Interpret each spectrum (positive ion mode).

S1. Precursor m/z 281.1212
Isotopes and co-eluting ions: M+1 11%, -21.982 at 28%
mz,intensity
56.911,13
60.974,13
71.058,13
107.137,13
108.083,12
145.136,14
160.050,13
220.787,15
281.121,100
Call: Tentative composition C10H18N4NaO4+. This scan alone may not settle the call. Elutes at 10.4 min. Collision energy 35.

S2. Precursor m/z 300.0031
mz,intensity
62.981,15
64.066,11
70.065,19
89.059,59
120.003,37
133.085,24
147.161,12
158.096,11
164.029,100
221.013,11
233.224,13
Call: No annotation. The spectrum may be mixed. Elutes at 10.3 min. Collision energy 35.

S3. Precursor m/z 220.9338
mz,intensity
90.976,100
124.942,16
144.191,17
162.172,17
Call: Reads as inorganic or metal-containing ion. Elutes at 10.3 min. Collision energy 35.

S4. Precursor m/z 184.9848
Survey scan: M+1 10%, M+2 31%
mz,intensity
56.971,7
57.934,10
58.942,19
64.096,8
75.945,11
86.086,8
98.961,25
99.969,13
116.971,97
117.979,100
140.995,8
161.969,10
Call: Reads as inorganic or metal-containing ion. Elutes at 10.3 min. Collision energy 35.

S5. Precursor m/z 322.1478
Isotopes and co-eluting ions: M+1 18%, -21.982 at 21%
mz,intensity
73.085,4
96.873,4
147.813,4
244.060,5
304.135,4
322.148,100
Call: Tentative composition C12H21N5NaO4+. This scan alone may not settle the call. Elutes at 10.3 min. Collision energy 35.

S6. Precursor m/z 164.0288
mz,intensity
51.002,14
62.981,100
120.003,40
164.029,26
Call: Reads as inorganic or metal-containing ion. This scan alone may not settle the call. Elutes at 10.3 min. Collision energy 35.

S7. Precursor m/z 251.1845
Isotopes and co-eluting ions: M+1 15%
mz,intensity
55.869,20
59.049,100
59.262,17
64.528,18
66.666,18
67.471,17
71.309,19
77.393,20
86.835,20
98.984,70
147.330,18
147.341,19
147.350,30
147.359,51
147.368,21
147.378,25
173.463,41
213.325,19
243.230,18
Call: Tentative composition C12H27O5+. Much of the strong signal is not assigned to this ion. Elutes at 10.3 min. Collision energy 35.

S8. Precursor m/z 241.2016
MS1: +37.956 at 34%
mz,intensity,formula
77.895,21,
78.043,20,
86.060,65,C4H8NO+
97.103,24,
104.071,21,
157.133,43,C8H17N2O+ (C4H8N2 lost)
241.201,100,C12H25N4O+ precursor
Call: C12H25N4O+; most likely C12H24N4O as [M+H]+. No structure assigned. Likely class: Carboxylic acids and derivatives. This scan alone may not settle the call. Elutes at 10.3 min. Collision energy 35.

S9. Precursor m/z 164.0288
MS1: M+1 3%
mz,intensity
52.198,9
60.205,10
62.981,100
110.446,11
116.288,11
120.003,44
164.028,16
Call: Reads as inorganic or metal-containing ion. This scan alone may not settle the call. Elutes at 10.4 min. Collision energy 35.

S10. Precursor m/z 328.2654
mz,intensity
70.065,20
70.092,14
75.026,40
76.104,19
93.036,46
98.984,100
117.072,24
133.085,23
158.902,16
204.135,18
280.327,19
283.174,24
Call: No confident match or formula. The spectrum may be mixed. Elutes at 10.4 min. Collision energy 35.

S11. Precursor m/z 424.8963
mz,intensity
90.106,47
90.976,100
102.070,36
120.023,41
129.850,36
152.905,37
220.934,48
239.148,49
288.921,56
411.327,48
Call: Reads as inorganic or metal-containing ion. This scan alone may not settle the call. Elutes at 10.3 min. Collision energy 35.

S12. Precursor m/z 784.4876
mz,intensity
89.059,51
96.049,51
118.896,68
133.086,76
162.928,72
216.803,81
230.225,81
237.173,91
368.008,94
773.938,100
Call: Tentative composition C34H74NO18+. Elutes at 10.4 min. Collision energy 35.

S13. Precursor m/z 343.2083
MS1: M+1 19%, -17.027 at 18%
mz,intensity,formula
70.065,57,C4H8N+
74.883,13,
127.086,28,C6H11N2O+
130.086,13,C6H12NO2+
206.122,15,
240.231,23,
304.727,15,
343.208,100,C14H27N6O4+ precursor
Call: C14H27N6O4+; most likely C14H26N6O4 as [M+H]+. No structure assigned. This scan alone may not settle the call. Elutes at 10.3 min. Collision energy 35.

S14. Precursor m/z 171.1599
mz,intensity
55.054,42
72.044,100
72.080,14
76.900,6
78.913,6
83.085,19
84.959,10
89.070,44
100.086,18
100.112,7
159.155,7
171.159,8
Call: Unknown. The spectrum may be mixed. Elutes at 10.3 min. Collision energy 35.

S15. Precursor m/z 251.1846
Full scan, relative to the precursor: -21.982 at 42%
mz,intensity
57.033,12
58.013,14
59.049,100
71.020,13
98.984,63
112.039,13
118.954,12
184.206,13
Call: Tentative composition C12H27O5+. This scan alone may not settle the call. Much of the strong signal is not assigned to this ion. Elutes at 10.4 min. Collision energy 35.

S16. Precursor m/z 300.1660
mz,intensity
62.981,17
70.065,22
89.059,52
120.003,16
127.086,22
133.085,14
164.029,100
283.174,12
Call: Ion formula C12H22N5O4+; adduct and structure open. This scan alone may not settle the call. Much of the strong signal is not assigned to this ion. The spectrum may be mixed. Elutes at 10.4 min. Collision energy 35.

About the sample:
Organism: Homo sapiens
Instrument: Obitrap ID-X Tribrid
Study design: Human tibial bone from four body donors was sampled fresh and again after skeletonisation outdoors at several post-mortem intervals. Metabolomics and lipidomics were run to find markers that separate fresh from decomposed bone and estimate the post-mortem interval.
Decomposition stage: Fresh
Material: tibial bone
Clinical group: deceased body donor
Time: 2-10 days (fresh, pre-placement)
Method: HILIC, positive ESI, metabolomics
Title: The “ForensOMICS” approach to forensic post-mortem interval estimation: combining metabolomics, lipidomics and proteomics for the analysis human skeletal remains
